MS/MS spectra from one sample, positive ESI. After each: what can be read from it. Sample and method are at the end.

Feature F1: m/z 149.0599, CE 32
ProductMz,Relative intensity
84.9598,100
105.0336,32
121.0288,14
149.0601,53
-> Best ion formula, uncertain: C9H9O2+. A better scan would help confirm this. The spectrum may be mixed. RT 9.0 min.

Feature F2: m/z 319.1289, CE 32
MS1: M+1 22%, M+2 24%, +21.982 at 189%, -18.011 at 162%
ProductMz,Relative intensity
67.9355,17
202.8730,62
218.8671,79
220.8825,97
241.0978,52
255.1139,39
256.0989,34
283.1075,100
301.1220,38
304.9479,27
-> Best ion formula, uncertain: C16H19N2O5+. RT 9.0 min.

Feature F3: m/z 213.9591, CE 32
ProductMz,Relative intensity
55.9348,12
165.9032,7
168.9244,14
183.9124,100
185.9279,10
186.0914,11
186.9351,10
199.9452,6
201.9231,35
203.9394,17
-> Reads as inorganic or metal-containing ion. RT 9.0 min.

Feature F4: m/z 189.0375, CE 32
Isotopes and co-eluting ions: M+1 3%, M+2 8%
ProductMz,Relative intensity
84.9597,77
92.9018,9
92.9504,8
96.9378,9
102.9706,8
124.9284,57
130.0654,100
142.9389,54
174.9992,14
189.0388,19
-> Reads as inorganic or metal-containing ion. RT 9.0 min.

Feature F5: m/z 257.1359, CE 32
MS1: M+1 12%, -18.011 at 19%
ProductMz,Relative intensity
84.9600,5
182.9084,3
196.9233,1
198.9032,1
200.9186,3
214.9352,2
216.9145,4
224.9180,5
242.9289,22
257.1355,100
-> Reads as inorganic or metal-containing ion. RT 9.0 min.

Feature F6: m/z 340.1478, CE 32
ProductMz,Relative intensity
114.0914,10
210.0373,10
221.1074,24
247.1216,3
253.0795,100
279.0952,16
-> Ranked ion formulas (unconfirmed): C19H22N3OS+ (score 0.91, explains 80%); C13H23N3NaO6+ (score 0.09, explains 64%). If right, neutral C19H21N3OS, [M+H]+. Under C19H22N3OS+: assigned ions: 279.0952 C17H15N2S+, 253.0795 C15H13N2S+, 221.1074 C15H13N2+, 210.0373 C13H8NS+, 114.0914 C6H12NO+. The spectrum may be mixed. RT 9.0 min.

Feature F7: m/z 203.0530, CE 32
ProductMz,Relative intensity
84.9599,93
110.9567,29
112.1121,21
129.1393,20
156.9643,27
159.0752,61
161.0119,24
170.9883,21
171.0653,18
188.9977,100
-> No confident match or formula. The spectrum may be mixed. RT 8.9 min.

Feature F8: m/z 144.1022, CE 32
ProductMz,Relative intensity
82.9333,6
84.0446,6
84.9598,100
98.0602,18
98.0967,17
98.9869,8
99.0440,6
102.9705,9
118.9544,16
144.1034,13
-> The ion is C7H14NO2+. Much of the strong signal is not assigned to this ion. The spectrum may be mixed. RT 9.0 min.

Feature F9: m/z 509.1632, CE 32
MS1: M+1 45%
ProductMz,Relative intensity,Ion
79.9242,5,
90.0467,5,
275.7799,5,
302.7852,6,
333.1310,100,C16H22NaO6+
-> Best ion formula, uncertain: C22H30NaO12+. RT 8.9 min.

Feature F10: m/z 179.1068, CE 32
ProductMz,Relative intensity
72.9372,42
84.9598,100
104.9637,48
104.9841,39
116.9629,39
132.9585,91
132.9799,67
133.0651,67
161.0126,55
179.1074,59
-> Best ion formula, uncertain: C11H15O2+. This spectrum alone may not be enough to confirm it. Much of the strong signal is not assigned to this ion. The spectrum may be mixed. RT 9.0 min.

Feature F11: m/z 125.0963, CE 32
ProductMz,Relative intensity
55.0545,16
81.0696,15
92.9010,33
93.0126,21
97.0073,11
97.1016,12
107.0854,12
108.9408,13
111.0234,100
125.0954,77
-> The ion is C8H13O+. A better scan would help confirm this. The spectrum may be mixed. RT 9.1 min.

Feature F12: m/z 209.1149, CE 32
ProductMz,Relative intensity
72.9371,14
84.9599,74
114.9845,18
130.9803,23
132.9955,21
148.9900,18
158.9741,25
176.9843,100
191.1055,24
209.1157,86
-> Not annotated. The spectrum may be mixed. RT 9.0 min.

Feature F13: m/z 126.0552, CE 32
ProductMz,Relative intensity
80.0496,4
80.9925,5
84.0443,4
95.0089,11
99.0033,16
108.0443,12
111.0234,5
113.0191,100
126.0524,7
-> Best ion formula, uncertain: C6H8NO2+. Much of the strong signal is not assigned to this ion. The spectrum may be mixed. RT 9.1 min.

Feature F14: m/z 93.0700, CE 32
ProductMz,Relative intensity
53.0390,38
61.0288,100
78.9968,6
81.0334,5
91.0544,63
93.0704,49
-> Best ion formula, uncertain: C7H9+. The spectrum may be mixed. RT 9.1 min.

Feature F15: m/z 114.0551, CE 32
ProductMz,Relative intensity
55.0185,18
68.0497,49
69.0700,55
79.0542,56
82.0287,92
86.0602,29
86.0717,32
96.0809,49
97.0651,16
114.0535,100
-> Ion C5H8NO2+, likely [M+H]+ of C5H7NO2; structure open. The spectrum may be mixed. RT 9.0 min.

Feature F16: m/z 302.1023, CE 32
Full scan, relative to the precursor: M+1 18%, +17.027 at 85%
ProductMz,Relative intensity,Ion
135.0802,4,C9H11O+
228.1056,7,
242.0998,6,
256.0967,100,C15H14NO3+ (loss of CH2O2)
274.8512,6,
284.1035,18,
287.8640,9,
302.0984,19,
-> Ion C16H16NO5+, likely [M+H]+ of C16H15NO5; structure open. RT 9.0 min.

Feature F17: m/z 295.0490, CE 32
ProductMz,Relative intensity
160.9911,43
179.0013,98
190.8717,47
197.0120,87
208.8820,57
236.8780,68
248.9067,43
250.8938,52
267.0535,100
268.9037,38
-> Reads as inorganic or metal-containing ion. The spectrum may be mixed. RT 9.0 min.

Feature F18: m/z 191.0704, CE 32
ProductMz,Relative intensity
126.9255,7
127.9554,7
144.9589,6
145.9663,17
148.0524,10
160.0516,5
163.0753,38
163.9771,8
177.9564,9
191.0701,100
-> Likely 3,4-Dimethoxycinnamic acid, COc1ccc(C=CC(=O)O)cc1OC or a close isomer (C11H12O4, [M+H-H2O]+). The spectrum may be mixed. RT 8.9 min.

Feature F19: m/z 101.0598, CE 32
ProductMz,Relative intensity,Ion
55.0545,100,C4H7+ (loss of CH2O2)
57.0704,8,C4H9+ (loss of CO2)
58.0656,18,
59.0495,64,C3H7O+ (loss of C2H2O)
68.9823,24,
83.0855,21,
85.0289,8,C4H5O2+ (loss of CH4)
86.9926,29,
87.0680,12,
101.0583,18,
-> [M+H]+ of C5H8O2; best candidate, uncertain: Acetylacetone, CC(=O)CC(C)=O. The spectrum may be mixed. RT 9.1 min.
Chance of each structure for C5H8O2 [M+H]+: Acetylacetone, CC(=O)CC(C)=O, p=53%; Tiglic acid, CC=C(C)C(=O)O, p=4%; 4-pentenoic acid, C=CCCC(=O)O, p=3%; 3,3-Dimethylacrylic acid, CC(C)=CC(=O)O, p=3%; other, p=37%

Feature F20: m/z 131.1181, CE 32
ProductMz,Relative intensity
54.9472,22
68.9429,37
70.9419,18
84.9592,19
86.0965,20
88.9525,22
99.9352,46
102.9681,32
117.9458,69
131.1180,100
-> Reads as inorganic or metal-containing ion. The spectrum may be mixed. RT 9.0 min.

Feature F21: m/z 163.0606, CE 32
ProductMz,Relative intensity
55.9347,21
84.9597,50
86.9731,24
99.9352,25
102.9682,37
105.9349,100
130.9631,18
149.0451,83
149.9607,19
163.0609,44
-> Reads as inorganic or metal-containing ion. The spectrum may be mixed. RT 9.0 min.

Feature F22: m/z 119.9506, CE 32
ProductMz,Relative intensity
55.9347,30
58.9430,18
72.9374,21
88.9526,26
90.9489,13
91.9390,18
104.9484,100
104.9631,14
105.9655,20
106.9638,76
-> Reads as inorganic or metal-containing ion. The spectrum may be mixed. RT 9.1 min.

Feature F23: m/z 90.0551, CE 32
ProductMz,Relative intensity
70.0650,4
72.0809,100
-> Best ion formula, uncertain: C3H8NO2+. Much of the strong signal is not assigned to this ion. The spectrum may be mixed. RT 9.1 min.

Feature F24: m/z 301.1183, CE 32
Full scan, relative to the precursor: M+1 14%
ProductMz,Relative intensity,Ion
213.1031,7,C13H13N2O+ (loss of C3H4O3)
226.0716,5,
227.1223,14,
240.0911,9,
241.0980,32,C14H13N2O2+ (loss of C2H4O2)
254.8443,7,
255.1124,100,C15H15N2O2+ (loss of CH2O2)
272.8559,10,
283.1085,59,C16H15N2O3+ (loss of H2O)
287.8565,5,
-> Best ion formula, uncertain: C16H17N2O4+. This spectrum alone may not be enough to confirm it. RT 9.0 min.

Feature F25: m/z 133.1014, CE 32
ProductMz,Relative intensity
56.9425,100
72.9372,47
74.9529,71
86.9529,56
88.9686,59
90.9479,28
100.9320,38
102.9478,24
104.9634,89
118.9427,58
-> Not annotated. The spectrum may be mixed. RT 9.0 min.

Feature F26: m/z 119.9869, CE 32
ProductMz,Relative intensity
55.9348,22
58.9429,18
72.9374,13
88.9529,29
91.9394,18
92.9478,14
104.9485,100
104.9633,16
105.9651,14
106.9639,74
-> Reads as inorganic or metal-containing ion. The spectrum may be mixed. RT 9.1 min.

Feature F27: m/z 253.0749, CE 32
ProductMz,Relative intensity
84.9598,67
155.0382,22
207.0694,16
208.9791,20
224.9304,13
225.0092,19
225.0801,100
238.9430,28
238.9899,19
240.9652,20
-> Likely calcium adduct ion: CaC8H20NO3Cl+. The spectrum may be mixed. RT 9.0 min.

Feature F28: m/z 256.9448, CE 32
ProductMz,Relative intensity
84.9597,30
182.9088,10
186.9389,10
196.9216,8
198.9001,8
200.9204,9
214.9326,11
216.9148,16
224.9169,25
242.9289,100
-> Reads as inorganic or metal-containing ion. The spectrum may be mixed. RT 9.0 min.

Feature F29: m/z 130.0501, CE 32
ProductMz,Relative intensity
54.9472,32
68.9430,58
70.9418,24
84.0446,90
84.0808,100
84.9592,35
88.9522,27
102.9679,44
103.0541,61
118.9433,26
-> Ion C5H8NO3+, likely [M+H]+ of C5H7NO3; structure open. The spectrum may be mixed. RT 9.0 min.

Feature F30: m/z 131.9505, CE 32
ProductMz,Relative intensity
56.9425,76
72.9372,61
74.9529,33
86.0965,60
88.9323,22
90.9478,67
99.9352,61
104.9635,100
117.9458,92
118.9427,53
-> Reads as inorganic or metal-containing ion. The spectrum may be mixed. RT 9.0 min.

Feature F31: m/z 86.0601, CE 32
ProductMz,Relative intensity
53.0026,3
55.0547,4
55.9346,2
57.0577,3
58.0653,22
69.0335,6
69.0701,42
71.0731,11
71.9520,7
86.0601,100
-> The ion is C4H8NO+. Possibly formed in the source. The spectrum may be mixed. RT 9.1 min.

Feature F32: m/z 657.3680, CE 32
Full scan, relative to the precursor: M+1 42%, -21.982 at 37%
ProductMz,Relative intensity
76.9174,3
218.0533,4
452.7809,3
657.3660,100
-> The ion is C28H58NaO15+. This ion alone may not settle the call. RT 9.0 min.

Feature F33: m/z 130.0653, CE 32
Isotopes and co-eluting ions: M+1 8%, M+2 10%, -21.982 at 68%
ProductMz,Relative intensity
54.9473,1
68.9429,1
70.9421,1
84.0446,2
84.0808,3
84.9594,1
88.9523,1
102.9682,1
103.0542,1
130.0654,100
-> Best ion formula, uncertain: C9H8N+. Possibly formed in the source. RT 9.0 min.

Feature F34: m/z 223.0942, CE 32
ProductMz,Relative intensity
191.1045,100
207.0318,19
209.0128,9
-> Best ion formula, uncertain: C10H16NaO4+. The spectrum may be mixed. RT 9.0 min.

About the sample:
Sample origin: Homo sapiens
Acquired on: Thermo Q Exactive HF-X Orbitrap
Sample: material: NIST SRM 1950 blood plasma; run type: standard; chromatography: Reversed phase; Acquity UPLC HSS T3 C18 (100 x 2.1mm, 1.8um)
Data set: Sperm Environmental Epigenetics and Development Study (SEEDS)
